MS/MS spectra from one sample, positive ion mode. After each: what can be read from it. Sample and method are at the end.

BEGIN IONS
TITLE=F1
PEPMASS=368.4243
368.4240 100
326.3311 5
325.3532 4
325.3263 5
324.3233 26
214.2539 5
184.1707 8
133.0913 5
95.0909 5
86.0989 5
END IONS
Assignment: Tentative composition C25H54N+. RT = 12.4 min

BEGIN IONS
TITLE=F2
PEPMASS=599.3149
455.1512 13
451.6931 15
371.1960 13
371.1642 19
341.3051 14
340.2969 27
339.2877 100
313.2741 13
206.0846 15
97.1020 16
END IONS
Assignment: Tentative composition C27H52O12P+. A better scan would help confirm this. RT = 6.7 min

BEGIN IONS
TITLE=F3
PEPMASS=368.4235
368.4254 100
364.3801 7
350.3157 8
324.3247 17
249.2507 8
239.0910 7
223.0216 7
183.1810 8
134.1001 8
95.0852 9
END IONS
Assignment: Tentative composition C25H54N+. A better scan would help confirm this. RT = 10.3 min

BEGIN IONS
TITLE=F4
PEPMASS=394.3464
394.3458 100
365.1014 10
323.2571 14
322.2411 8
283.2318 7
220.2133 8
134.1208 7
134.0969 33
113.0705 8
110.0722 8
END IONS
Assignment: Ion formula C28H44N+; adduct and structure open. A better scan would help confirm this. RT = 10.7 min

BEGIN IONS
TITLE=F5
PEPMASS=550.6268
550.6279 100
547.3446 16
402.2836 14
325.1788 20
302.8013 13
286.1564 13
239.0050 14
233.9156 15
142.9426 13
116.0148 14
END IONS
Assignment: Tentative composition C38H80N+. A better scan would help confirm this. Much of the strong signal is not assigned to this ion. RT = 10.7 min

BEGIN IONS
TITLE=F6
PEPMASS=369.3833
369.3869 14 precursor
351.2874 8
325.3278 31
324.3255 100 C21H42NO+ (loss of C2H7N)
321.3083 8
277.1526 10
202.1599 8
149.0210 8
121.0987 11
86.0935 8
END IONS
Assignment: Ion C23H49N2O+, likely [M+H]+ of C23H48N2O; structure open. RT = 7.9 min.
Structure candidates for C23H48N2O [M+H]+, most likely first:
46% Stearamidopropyl dimethylamine, CCCCCCCCCCCCCCCCCC(=O)NCCCN(C)C
11% N-[3-(dimethylamino)propyl]-16-methylheptadecanamide, CC(C)CCCCCCCCCCCCCCC(=O)NCCCN(C)C
5% N-[1-(dimethylamino)propan-2-yl]octadecanamide, CCCCCCCCCCCCCCCCCC(=O)NC(C)CN(C)C
38% something else

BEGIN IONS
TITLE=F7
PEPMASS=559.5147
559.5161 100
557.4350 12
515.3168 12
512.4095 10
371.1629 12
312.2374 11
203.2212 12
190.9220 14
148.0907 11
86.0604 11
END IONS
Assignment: Tentative composition C34H68N2NaO2+. This ion alone may not settle the call. RT = 10.7 min

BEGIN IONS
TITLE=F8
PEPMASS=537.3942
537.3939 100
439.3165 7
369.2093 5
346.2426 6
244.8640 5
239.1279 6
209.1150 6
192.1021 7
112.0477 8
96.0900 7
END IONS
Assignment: Tentative composition C35H53O4+. A better scan would help confirm this. RT = 7.8 min

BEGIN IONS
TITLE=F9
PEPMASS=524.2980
443.1993 11
341.3078 12
340.2934 23
339.2898 100 C21H39O3+ (loss of C3H8NO6P)
151.1444 10
124.9570 11
123.1173 13 C9H15+
121.1017 21 C9H13+
98.9875 10
93.0721 11
END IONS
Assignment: Ion C24H47NO9P+, likely [M+H]+ of C24H46NO9P; structure open. RT = 6.8 min

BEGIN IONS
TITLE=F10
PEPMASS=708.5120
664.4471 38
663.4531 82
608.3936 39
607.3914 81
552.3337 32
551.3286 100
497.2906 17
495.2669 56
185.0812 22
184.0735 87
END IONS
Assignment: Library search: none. Formula: undetermined. Mass differences fit C2H7N to 663.4531. RT = 10.0 min

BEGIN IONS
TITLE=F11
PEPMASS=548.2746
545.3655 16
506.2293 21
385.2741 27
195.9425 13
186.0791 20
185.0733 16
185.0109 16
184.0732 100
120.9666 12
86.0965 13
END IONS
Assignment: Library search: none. Formula: undetermined. Mass differences fit C3H6 to 506.2293. Small ions: 86.0965 C5H12N+. RT = 6.5 min

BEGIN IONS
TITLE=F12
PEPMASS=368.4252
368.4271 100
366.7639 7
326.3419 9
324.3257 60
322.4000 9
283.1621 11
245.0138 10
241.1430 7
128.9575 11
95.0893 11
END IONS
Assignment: Tentative composition C25H54N+. Much of the strong signal is not assigned to this ion. RT = 11.9 min

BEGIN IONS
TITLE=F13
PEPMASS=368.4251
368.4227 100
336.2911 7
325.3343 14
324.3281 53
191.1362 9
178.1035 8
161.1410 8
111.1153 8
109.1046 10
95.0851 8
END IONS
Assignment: Tentative composition C25H54N+. A better scan would help confirm this. RT = 9.7 min

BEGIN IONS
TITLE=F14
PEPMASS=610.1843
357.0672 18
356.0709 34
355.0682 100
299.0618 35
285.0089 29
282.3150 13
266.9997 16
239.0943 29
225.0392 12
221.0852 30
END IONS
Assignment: Likely siloxane background ion. A better scan would help confirm this. RT = 12.9 min

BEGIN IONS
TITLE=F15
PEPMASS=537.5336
310.3083 6
300.3081 13
299.3054 23 C18H39N2O+
283.2827 24
282.2783 100 C18H36NO+
281.2948 19 C18H37N2+
256.2621 6 C16H34NO+
135.1749 5
101.0711 5 C4H9N2O+
85.0545 5
END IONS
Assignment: [M+H]+ of C34H68N2O2; a weak lead is N-[2-(hexadecanoylamino)ethyl]hexadecanamide, CCCCCCCCCCCCCCCC(=O)NCCNC(=O)CCCCCCCCCCCCCCC or something close to it. RT = 10.8 min.
Structure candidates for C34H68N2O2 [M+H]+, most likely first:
62% N-[2-(hexadecanoylamino)ethyl]hexadecanamide, CCCCCCCCCCCCCCCC(=O)NCCNC(=O)CCCCCCCCCCCCCCC
38% something else

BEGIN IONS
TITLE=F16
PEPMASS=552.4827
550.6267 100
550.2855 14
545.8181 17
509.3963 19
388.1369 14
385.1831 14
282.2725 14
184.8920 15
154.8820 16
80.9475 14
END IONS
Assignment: Tentative composition C30H66NO7+. A better scan would help confirm this. Much of the strong signal is not assigned to this ion. RT = 10.2 min

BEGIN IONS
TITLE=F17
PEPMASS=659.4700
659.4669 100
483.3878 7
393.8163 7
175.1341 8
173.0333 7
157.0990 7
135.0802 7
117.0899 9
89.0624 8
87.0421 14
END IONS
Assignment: Tentative composition C34H68NaO10+. This ion alone may not settle the call. RT = 9.6 min

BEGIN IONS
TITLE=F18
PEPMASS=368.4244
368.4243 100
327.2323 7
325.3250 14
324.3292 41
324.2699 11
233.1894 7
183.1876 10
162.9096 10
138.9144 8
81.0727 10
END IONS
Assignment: Tentative composition C25H54N+. RT = 10.8 min

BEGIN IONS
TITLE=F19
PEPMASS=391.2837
389.2525 21
373.2676 11
213.1705 13
201.1636 11 C15H21+ (loss of C9H18O4)
185.8909 10
150.0285 17
149.0233 100 C8H5O3+
135.1150 10
122.9125 11
121.0354 11
END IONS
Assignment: [M+H]+ of C24H38O4; a weak lead is Dioctyl Phthalate, CCCCCCCCOC(=O)c1ccccc1C(=O)OCCCCCCCC or something close to it. Likely class: Benzene and substituted derivatives. RT = 9.9 min

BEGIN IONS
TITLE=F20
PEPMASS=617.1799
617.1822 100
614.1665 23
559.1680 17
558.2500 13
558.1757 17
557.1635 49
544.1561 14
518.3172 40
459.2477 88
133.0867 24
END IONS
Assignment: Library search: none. Formula: undetermined. Small ions: 133.0867 C6H13O3+. Possible markers: 133.0867 (polyethylene glycol unit). RT = 6.8 min

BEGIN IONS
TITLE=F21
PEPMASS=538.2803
538.2742 14
522.2655 10
521.2820 17
503.2623 13
502.2570 19
484.2495 12
414.2644 11
413.2616 16 C22H39NO4S+•
395.2573 17
148.0040 100 C2H7NNaO3S+
END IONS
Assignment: [M+Na]+ of C26H45NO7S; a weak lead is Taurocholic acid, CC(CCC(=O)NCCS(=O)(=O)O)C1CCC2C3C(O)CC4CC(O)CCC4(C)C3CC(O)C12C or something close to it. RT = 4.5 min

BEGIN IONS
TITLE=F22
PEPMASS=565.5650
327.3478 14
312.3214 13
311.3102 22
310.3116 100 C20H40NO+
309.3258 18 C20H41N2+
299.3066 13 C18H39N2O+
283.2970 11
283.2766 11
282.2773 73
281.2935 19 C18H37N2+
END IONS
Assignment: Tentative composition C36H73N2O2+. RT = 10.8 min.
Structure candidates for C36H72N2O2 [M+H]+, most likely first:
29% N-[2-(hexadecanoylamino)ethyl]octadecanamide, CCCCCCCCCCCCCCCCCC(=O)NCCNC(=O)CCCCCCCCCCCCCCC
5% N-[4-(hexadecanoylamino)butyl]hexadecanamide, CCCCCCCCCCCCCCCC(=O)NCCCCNC(=O)CCCCCCCCCCCCCCC
66% something else

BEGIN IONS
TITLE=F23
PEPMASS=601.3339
343.3105 10
342.3069 33
341.3898 11
341.3062 100 C21H41O3+
341.2047 12
319.2379 10 C17H36O3P+
274.7257 10
225.0190 10
173.0216 10 C3H10O6P+
155.0103 20 C3H8O5P+
END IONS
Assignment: Probably LPI 18:0, C27H53O12P, as [M+H]+. RT = 7.3 min

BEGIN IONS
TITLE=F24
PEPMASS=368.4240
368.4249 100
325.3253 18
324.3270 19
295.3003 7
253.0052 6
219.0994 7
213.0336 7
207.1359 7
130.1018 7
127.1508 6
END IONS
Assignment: Tentative composition C25H54N+. A better scan would help confirm this. RT = 11.3 min

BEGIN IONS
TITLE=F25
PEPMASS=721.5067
719.4802 14
685.4344 100
664.4545 12
663.4531 41 C42H64O4P+ (loss of C2H6N2)
608.3918 24
607.3895 39 C38H56O4P+ (loss of C6H14N2)
552.3234 12 C33H47NO4P+ (loss of C11H23N)
551.3312 21 C34H48O4P+ (loss of C10H22N2)
495.2659 21 C30H40O4P+
184.0755 23 C12H10NO+
END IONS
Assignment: Tentative composition C44H70N2O4P+. This ion alone may not settle the call. RT = 10.0 min

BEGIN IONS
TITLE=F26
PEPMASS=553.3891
553.3862 36 precursor
551.6318 7
550.6281 12
316.1730 4
315.1804 8
314.1831 19
313.1805 100 C20H25O3+
312.1722 5
311.9387 3
263.2005 7 C17H27O2+
END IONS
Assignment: [M+Na]+ of C33H54O5; a weak lead is vitamin e succinate, Cc1c(C)c2c(c(C)c1OC(=O)CCC(=O)O)CCC(C)(CCCC(C)CCCC(C)CCCC(C)C)O2 or something close to it. A better scan would help confirm this. RT = 11.1 min.
Structure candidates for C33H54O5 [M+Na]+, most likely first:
54% vitamin e succinate, Cc1c(C)c2c(c(C)c1OC(=O)CCC(=O)O)CCC(C)(CCCC(C)CCCC(C)CCCC(C)C)O2
46% something else

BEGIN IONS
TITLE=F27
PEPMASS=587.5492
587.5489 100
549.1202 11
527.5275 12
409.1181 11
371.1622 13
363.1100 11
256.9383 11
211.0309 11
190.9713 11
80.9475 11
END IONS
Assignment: Tentative composition C36H72N2NaO2+. This ion alone may not settle the call. Much of the strong signal is not assigned to this ion. RT = 10.7 min

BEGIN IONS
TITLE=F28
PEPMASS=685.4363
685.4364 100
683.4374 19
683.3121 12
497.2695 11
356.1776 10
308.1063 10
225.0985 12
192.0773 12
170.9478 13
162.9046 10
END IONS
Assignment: Ion formula C42H63NaO4P+; adduct and structure open. This ion alone may not settle the call. RT = 9.7 min

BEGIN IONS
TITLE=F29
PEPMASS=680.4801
677.4136 28
663.4517 95 C42H64O4P+ (loss of NH3)
609.3998 18
608.3922 59
607.3923 100 C38H56O4P+ (loss of C4H11N)
553.3202 15
552.3331 35
551.3284 94 C34H48O4P+ (loss of C8H19N)
495.2639 88 C30H40O4P+ (loss of C12H27N)
439.2089 17
END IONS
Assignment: Likely Tris(2,4-di-tert-butylphenyl)phosphate, CC(C)(C)c1ccc(OP(=O)(Oc2ccc(C(C)(C)C)cc2C(C)(C)C)Oc2ccc(C(C)(C)C)cc2C(C)(C)C)c(C(C)(C)C)c1 (C42H63O4P, [M+NH4]+). Likely class: Organic phosphoric acids and derivatives. RT = 10.0 min.
Structure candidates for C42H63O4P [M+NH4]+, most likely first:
78% Tris(2,4-di-tert-butylphenyl)phosphate, CC(C)(C)c1ccc(OP(=O)(Oc2ccc(C(C)(C)C)cc2C(C)(C)C)Oc2ccc(C(C)(C)C)cc2C(C)(C)C)c(C(C)(C)C)c1
22% something else

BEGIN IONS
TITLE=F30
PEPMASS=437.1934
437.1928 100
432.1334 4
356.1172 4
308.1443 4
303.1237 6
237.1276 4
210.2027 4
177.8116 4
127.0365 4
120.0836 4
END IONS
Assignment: Tentative composition C24H30NaO6+. A better scan would help confirm this. RT = 6.2 min

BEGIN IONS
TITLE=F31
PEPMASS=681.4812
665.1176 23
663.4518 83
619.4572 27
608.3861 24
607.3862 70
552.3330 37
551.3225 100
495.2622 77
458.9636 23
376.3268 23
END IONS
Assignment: Tentative composition C42H67NO4P+. The selected precursor is its M+1 isotope peak. RT = 9.9 min

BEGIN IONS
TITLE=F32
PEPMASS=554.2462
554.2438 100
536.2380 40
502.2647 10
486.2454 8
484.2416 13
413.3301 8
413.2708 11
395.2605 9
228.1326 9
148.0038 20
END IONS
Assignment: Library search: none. Formula: undetermined. Mass differences fit H2O to 536.2380. RT = 4.8 min

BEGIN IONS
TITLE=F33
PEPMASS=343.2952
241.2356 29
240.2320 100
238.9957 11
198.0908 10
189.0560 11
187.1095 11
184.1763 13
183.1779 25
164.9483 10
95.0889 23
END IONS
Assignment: Ion formula C19H39N2O3+; adduct and structure open. Much of the strong signal is not assigned to this ion. RT = 5.5 min

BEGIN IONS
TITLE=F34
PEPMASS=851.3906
807.9810 11
633.0469 7
539.0538 7
534.8207 7
439.1910 10 C29H27O4+
438.1938 36 C31H27NaO+•
437.1935 100
433.2873 8
286.1630 7
119.0880 9
END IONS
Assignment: Tentative composition C48H60NaO12+. A better scan would help confirm this. RT = 6.1 min

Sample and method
Sample origin: Mus musculus
Acquired on: maXis
This injection: health: healthy; genotype: germ free; sex: female; extract: ethanol-water (9:1); method: extraction ethanol-water (9:1); C18 positive ESI
Project: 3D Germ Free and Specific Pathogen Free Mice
